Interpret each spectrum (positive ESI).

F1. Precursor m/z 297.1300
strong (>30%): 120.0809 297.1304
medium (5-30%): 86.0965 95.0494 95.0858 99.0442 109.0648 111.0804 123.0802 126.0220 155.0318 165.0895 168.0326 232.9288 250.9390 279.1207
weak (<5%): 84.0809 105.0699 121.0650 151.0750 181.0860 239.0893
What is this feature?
Mass differences fit H2O to 279.1207. By mass alone: 121.0650 C8H9O+, 109.0648 C7H9O+, 105.0699 C8H9+, 99.0442 C5H7O2+, 95.0858 C7H11+, 95.0494 C6H7O+, 86.0965 C5H12N+, 84.0809 C5H10N+. Commonly read as 86.0965 (leucine or isoleucine immonium), though other structures fit. Observed at 114 s.

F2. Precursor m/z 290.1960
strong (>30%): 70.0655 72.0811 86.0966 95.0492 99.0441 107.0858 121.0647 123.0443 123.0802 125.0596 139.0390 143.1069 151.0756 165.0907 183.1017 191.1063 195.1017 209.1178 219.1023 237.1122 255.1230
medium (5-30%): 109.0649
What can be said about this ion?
Ion C14H28NO5+, likely [M+H]+ of C14H27NO5; structure open. This scan alone may not settle the call. Observed at 114 s.
Annotated peaks: 70.0655 C4H8N+ | 72.0811 C4H10N+ | 86.0966 C5H12N+ | 95.0492 C6H7O+ | 99.0441 C5H7O2+ | 107.0858 C8H11+ | 109.0649 C7H9O+ | 121.0647 C8H9O+ | 123.0443 C7H7O2+ | 125.0596 C7H9O2+ | 139.0390 C7H7O3+ | 143.1069 C8H15O2+ | 151.0756 C9H11O2+ | 191.1063 C12H15O2+ loss of C2H13NO3 | 195.1017 C11H15O3+ loss of C3H13NO2 | 209.1178 C12H17O3+ loss of C2H11NO2

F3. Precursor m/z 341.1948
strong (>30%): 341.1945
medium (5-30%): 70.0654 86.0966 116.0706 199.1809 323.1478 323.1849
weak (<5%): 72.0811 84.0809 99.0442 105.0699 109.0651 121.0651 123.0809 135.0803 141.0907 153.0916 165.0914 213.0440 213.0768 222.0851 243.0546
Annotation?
Mass differences fit H2O to 323.1849. By mass alone: 153.0916 C9H13O2+, 121.0651 C8H9O+, 116.0706 C5H10NO2+, 109.0651 C7H9O+, 105.0699 C8H9+, 99.0442 C5H7O2+, 86.0966 C5H12N+, 84.0809 C5H10N+, 72.0811 C4H10N+, 70.0654 C4H8N+. Commonly read as 86.0966 (leucine or isoleucine immonium), 84.0809 (lysine or pipecolate immonium), 70.0654 (proline immonium), though other structures fit. Observed at 115 s.

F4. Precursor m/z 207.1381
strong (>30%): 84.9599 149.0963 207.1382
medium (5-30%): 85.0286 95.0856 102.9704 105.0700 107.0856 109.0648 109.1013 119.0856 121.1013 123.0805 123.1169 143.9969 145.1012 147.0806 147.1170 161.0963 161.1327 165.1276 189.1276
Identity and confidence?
Ion C13H19O2+, likely [M+H]+ of C13H18O2; structure open. Observed at 115 s.
Annotated peaks: 85.0286 C4H5O2+ | 95.0856 C7H11+ | 105.0700 C8H9+ | 107.0856 C8H11+ | 109.0648 C7H9O+ loss of C6H10O | 109.1013 C8H13+ loss of C5H6O2 | 119.0856 C9H11+ loss of C4H8O2 | 123.1169 C9H15+ loss of C4H4O2 | 145.1012 C11H13+ loss of C2H6O2 | 147.0806 C10H11O+ loss of C3H8O | 147.1170 C11H15+ loss of C2H4O2 | 149.0963 C10H13O+ loss of C3H6O | 161.0963 C11H13O+ loss of C2H6O | 161.1327 C12H17+ loss of CH2O2 | 165.1276 C11H17O+ loss of C2H2O | 189.1276 C13H17O+ loss of H2O | 207.1382 precursor

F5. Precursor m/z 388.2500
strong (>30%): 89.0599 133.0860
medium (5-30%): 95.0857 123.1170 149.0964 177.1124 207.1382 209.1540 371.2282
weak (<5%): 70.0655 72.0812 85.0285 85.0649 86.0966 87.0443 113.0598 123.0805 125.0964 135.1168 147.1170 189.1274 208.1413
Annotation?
By mass alone: 149.0964 C10H13O+, 123.1170 C9H15+, 95.0857 C7H11+, 89.0599 C4H9O2+. Commonly read as 89.0599 (polyethylene glycol unit), though other structures fit. Observed at 115 s.

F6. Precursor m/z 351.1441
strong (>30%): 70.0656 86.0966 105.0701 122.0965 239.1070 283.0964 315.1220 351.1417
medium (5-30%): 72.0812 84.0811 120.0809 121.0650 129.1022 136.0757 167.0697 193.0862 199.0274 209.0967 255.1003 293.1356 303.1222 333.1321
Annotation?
By mass alone: 122.0965 C8H12N+, 121.0650 C8H9O+, 120.0809 C8H10N+, 105.0701 C8H9+, 86.0966 C5H12N+, 84.0811 C5H10N+, 72.0812 C4H10N+, 70.0656 C4H8N+. Commonly read as 86.0966 (leucine or isoleucine immonium), 70.0656 (proline immonium), though other structures fit. Observed at 116 s.

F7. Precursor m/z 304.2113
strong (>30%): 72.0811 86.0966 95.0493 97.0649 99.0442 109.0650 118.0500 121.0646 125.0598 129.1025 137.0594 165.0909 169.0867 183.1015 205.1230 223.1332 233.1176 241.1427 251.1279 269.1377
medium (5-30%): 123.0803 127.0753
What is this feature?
Tentative composition C15H30NO5+. This scan alone may not settle the call. Observed at 116 s.
Annotated peaks: 72.0811 C4H10N+ | 86.0966 C5H12N+ | 95.0493 C6H7O+ | 97.0649 C6H9O+ | 99.0442 C5H7O2+ | 109.0650 C7H9O+ | 118.0500 C4H8NO3+ | 121.0646 C8H9O+ | 125.0598 C7H9O2+ | 127.0753 C7H11O2+ | 137.0594 C8H9O2+ | 165.0909 C10H13O2+ | 205.1230 C13H17O2+ loss of C2H13NO3 | 223.1332 C13H19O3+ loss of C2H11NO2 | 241.1427 C13H21O4+ loss of C2H9NO

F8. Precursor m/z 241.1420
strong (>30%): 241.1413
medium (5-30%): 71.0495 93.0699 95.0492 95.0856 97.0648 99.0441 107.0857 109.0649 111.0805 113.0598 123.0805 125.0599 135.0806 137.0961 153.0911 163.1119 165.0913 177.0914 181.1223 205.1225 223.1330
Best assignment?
By mass alone: 163.1119 C11H15O+, 135.0806 C9H11O+, 125.0599 C7H9O2+, 113.0598 C6H9O2+, 111.0805 C7H11O+, 109.0649 C7H9O+, 107.0857 C8H11+, 99.0441 C5H7O2+, 97.0648 C6H9O+, 95.0856 C7H11+, 95.0492 C6H7O+, 93.0699 C7H9+, 71.0495 C4H7O+. Observed at 116 s.

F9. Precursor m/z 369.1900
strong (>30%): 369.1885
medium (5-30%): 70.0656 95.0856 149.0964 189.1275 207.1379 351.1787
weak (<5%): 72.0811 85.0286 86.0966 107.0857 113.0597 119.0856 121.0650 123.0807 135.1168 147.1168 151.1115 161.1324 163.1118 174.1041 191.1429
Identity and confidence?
Ranked ion formulas (unconfirmed): C13H30N4O6P+ 0.48. Mass differences fit H2O to 351.1787, C6H10O5 to 207.1379, C6H12O6 to 189.1275. By mass alone: 161.1324 C12H17+, 149.0964 C10H13O+, 147.1168 C11H15+, 135.1168 C10H15+, 121.0650 C8H9O+, 119.0856 C9H11+, 107.0857 C8H11+, 95.0856 C7H11+, 86.0966 C5H12N+, 85.0286 C4H5O2+, 72.0811 C4H10N+, 70.0656 C4H8N+. Commonly read as 86.0966 (leucine or isoleucine immonium), 70.0656 (proline immonium), though other structures fit. Observed at 117 s.

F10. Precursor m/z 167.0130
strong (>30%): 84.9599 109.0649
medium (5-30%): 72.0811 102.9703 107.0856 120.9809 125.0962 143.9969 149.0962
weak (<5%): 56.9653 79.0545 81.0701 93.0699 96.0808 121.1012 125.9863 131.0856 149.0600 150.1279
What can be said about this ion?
Probably not a sample metabolite as such: calcium adduct ion, CaC5H7N2O2+. Observed at 118 s.

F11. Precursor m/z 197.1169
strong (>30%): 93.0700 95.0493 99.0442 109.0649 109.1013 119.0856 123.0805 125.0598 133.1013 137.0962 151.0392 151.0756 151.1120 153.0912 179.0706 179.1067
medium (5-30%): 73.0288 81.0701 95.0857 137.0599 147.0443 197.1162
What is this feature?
Ion formula C11H17O3+; adduct and structure open. Observed at 118 s.
Annotated peaks: 73.0288 C3H5O2+ | 81.0701 C6H9+ | 93.0700 C7H9+ | 95.0493 C6H7O+ | 95.0857 C7H11+ | 99.0442 C5H7O2+ loss of C6H10O | 109.0649 C7H9O+ loss of C4H8O2 | 109.1013 C8H13+ loss of C3H4O3 | 119.0856 C9H11+ loss of C2H6O3 | 125.0598 C7H9O2+ loss of C4H8O | 137.0599 C8H9O2+ loss of C3H8O | 137.0962 C9H13O+ loss of C2H4O2 | 151.0756 C9H11O2+ loss of C2H6O | 151.1120 C10H15O+ loss of CH2O2 | 153.0912 C9H13O2+ loss of C2H4O | 179.1067 C11H15O2+ loss of H2O | 197.1162 precursor

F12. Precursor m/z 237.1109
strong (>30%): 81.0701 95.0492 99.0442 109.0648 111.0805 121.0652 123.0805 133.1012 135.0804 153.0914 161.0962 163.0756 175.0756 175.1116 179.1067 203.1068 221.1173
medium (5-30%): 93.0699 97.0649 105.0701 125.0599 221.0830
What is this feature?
Ion formula C13H17O4+; adduct and structure open. This scan alone may not settle the call. Observed at 119 s.
Annotated peaks: 81.0701 C6H9+ | 93.0699 C7H9+ | 95.0492 C6H7O+ | 97.0649 C6H9O+ | 99.0442 C5H7O2+ | 105.0701 C8H9+ | 109.0648 C7H9O+ | 111.0805 C7H11O+ | 121.0652 C8H9O+ | 125.0599 C7H9O2+ | 135.0804 C9H11O+ | 153.0914 C9H13O2+ loss of C4H4O2 | 161.0962 C11H13O+ loss of C2H4O3 | 163.0756 C10H11O2+ loss of C3H6O2 | 175.0756 C11H11O2+ loss of C2H6O2 | 175.1116 C12H15O+ loss of CH2O3 | 179.1067 C11H15O2+ loss of C2H2O2

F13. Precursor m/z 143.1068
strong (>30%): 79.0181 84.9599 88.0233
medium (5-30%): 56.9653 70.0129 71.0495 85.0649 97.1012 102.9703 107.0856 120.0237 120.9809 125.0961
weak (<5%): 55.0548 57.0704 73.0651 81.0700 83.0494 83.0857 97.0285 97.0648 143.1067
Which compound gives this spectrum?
Ion C8H15O2+, likely [M+H]+ of C8H14O2; structure open. Much of the strong signal is not assigned to this ion. Observed at 120 s.

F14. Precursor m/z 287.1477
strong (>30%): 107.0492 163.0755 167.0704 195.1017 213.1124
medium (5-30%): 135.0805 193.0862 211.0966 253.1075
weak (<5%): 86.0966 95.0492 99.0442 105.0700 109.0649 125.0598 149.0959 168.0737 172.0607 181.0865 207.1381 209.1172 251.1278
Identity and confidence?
Ion C14H23O6+, likely [M+H]+ of C14H22O6; structure open. Observed at 120 s.
Annotated peaks: 95.0492 C6H7O+ | 99.0442 C5H7O2+ | 107.0492 C7H7O+ | 125.0598 C7H9O2+ | 135.0805 C9H11O+ | 167.0704 C9H11O3+ | 193.0862 C11H13O3+ loss of C3H10O3 | 195.1017 C11H15O3+ loss of C3H8O3 | 209.1172 C12H17O3+ loss of C2H6O3 | 211.0966 C11H15O4+ loss of C3H8O2 | 213.1124 C11H17O4+ loss of C3H6O2 | 253.1075 C13H17O5+ loss of CH6O
Chance of each structure for C14H22O6 [M+H]+: 14% COc1cc(CCCO)cc(OC)c1OC(CO)CO | 86% not listed

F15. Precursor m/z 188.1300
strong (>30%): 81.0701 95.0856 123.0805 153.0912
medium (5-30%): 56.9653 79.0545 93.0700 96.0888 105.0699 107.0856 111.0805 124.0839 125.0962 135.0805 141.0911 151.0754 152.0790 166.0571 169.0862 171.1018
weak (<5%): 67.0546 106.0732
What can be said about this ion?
By mass alone: 171.1018 C9H15O3+, 141.0911 C8H13O2+, 111.0805 C7H11O+, 95.0856 C7H11+, 81.0701 C6H9+. Observed at 120 s.

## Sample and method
Sample origin: Homo sapiens
MS platform: Q Exactive
Clinical group: healthy
Extract: ethanol-water (9:1)
Material: vagina
Method: C18 positive ESI, Q Exactive
Title: Amerindians UrbanizationGradient
Accession: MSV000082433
